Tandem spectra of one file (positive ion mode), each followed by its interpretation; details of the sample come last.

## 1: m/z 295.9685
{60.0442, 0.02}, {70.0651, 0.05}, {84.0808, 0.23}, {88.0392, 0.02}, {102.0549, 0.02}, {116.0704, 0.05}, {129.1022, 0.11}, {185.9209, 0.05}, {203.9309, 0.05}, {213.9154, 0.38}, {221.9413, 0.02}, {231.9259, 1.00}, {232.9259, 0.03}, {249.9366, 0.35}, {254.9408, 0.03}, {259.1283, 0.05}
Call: Reads as inorganic or metal-containing ion. A better scan would help confirm this. Retention 0.5 min. CE 30.

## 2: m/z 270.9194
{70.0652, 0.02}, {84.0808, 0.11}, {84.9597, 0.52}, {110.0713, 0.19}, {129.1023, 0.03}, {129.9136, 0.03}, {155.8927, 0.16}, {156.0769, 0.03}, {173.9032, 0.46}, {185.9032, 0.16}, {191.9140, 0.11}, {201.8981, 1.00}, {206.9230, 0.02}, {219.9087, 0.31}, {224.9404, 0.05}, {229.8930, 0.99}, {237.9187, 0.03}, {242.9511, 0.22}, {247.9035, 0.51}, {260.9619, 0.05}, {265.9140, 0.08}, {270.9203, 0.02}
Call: Reads as inorganic or metal-containing ion. Retention 0.5 min. CE 30.

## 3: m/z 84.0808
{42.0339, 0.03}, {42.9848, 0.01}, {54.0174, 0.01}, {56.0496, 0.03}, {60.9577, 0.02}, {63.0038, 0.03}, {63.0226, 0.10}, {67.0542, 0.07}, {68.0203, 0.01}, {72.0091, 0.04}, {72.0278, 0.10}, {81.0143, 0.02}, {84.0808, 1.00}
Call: The ion is C5H10N+. May be an in-source fragment. The spectrum may be mixed. Retention 0.5 min. CE 30.

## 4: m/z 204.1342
{84.0808, 1.00} [C5H10N+], {101.1072, 0.07} [C5H13N2+], {112.1121, 0.05} [C7H14N+ loss of CH4N2O3], {113.1157, 0.03}, {129.1022, 0.48} [C6H13N2O+ loss of C2H5NO2], {129.1383, 0.06} [C7H17N2+ loss of CHNO3], {130.0862, 0.18} [C6H12NO2+ loss of C2H6N2O], {130.1422, 0.05}, {141.1020, 0.04} [C7H13N2O+ loss of CH5NO2], {147.1128, 0.17} [C6H15N2O2+ loss of C2H3NO], {169.0972, 0.03}, {186.1236, 0.05} [C8H16N3O2+ loss of H2O], {187.1077, 0.22} [C8H15N2O3+ loss of NH3], {204.1342, 0.27} [precursor]
Call: [M+H]+ of C8H17N3O3; a weak lead is GK dipeptide, NCCCCC(NC(=O)CN)C(=O)O or something close to it. Class: Carboxylic acids and derivatives. Retention 0.5 min. CE 30.
Candidates for C8H17N3O3 [M+H]+, with the chance of each: GK dipeptide, NCCCCC(NC(=O)CN)C(=O)O: 51%; lysylglycine, NCCCCC(N)C(=O)NCC(=O)O: 10%; something else: 39%

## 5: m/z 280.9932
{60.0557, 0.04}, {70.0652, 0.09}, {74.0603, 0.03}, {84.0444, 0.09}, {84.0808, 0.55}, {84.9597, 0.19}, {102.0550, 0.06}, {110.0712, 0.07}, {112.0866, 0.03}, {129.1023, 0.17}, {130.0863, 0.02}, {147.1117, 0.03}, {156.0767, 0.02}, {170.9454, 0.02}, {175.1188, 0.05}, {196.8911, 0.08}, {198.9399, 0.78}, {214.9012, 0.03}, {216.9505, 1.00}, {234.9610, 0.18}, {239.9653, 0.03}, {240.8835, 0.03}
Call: Low-mass fragments fit 70.0652 C4H8N+. No confident formula. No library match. Retention 0.5 min. CE 30.

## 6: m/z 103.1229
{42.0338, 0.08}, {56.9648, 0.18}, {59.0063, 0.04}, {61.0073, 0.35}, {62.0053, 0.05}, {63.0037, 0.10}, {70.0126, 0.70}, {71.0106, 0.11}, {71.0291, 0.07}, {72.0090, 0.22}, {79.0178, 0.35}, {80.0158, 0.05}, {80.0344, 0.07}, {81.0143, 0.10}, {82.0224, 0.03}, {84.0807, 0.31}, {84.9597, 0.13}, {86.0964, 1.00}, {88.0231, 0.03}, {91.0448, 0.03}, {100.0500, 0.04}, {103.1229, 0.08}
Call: C5H15N2+; most likely C5H14N2 as [M+H]+. No structure assigned. Much of the strong signal is not assigned to this ion. The spectrum may be mixed. Retention 0.5 min. CE 30.

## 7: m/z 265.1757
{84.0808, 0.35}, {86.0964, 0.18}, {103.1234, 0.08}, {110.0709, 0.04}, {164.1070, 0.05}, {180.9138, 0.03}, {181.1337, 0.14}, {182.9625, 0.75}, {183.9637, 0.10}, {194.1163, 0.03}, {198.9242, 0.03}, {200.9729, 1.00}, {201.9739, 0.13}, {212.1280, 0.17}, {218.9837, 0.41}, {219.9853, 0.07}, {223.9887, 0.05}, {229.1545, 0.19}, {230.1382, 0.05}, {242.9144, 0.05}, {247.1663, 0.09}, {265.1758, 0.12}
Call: C11H25N2O5+; most likely C11H24N2O5 as [M+H]+. No structure assigned. Much of the strong signal is not assigned to this ion. The spectrum may be mixed. Retention 0.5 min. CE 30.

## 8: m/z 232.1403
{60.0556, 0.15}, {70.0651, 0.35} [C4H8N+], {84.0808, 0.04} [C5H10N+], {100.0505, 0.08} [C3H6N3O+], {112.0869, 0.08} [C5H10N3+], {115.0867, 0.04} [C5H11N2O+], {116.0706, 0.06} [C5H10NO2+], {129.1022, 0.03} [C6H13N2O+], {140.0815, 0.02} [C6H10N3O+ loss of C2H8N2O2], {155.0817, 0.02} [C7H11N2O2+ loss of CH7N3O], {156.0651, 0.02}, {157.1090, 0.03} [C6H13N4O+ loss of C2H5NO2], {158.0923, 0.10} [C6H12N3O2+ loss of C2H6N2O], {172.1080, 0.13} [C7H14N3O2+ loss of CH4N2O], {173.0921, 0.23} [C7H13N2O3+ loss of CH5N3], {175.1189, 0.08} [C6H15N4O2+ loss of C2H3NO], {190.9437, 0.02}, {197.1032, 0.02} [C8H13N4O2+ loss of H2O + NH3], {198.0873, 0.05}, {214.9175, 0.03}, {215.1138, 0.35} [C8H15N4O3+ loss of NH3], {232.1403, 1.00} [precursor]
Call: [M+H]+ of C8H17N5O3; a weak lead is Gly-Arg, N=C(N)NCCCC(NC(=O)CN)C(=O)O or something close to it. Class: Carboxylic acids and derivatives. Retention 0.5 min. CE 30.
Candidates for C8H17N5O3 [M+H]+, with the chance of each: Gly-Arg, N=C(N)NCCCC(NC(=O)CN)C(=O)O: 63%; Arginylglycine, N=C(N)NCCCC(N)C(=O)NCC(=O)O: 3%; something else: 34%

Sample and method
Organism or sample type: Lacticaseibacillus casei
Instrument: Thermo Orbitrap Exploris 120
Sample metadata: method: positive ion mode, reversed phase; material: bacterial cells; dose: 1.5 mM; time: 2 hours; medium: MRS; treatment: hydrogen peroxide oxidative stress; genotype: wild type
Dataset: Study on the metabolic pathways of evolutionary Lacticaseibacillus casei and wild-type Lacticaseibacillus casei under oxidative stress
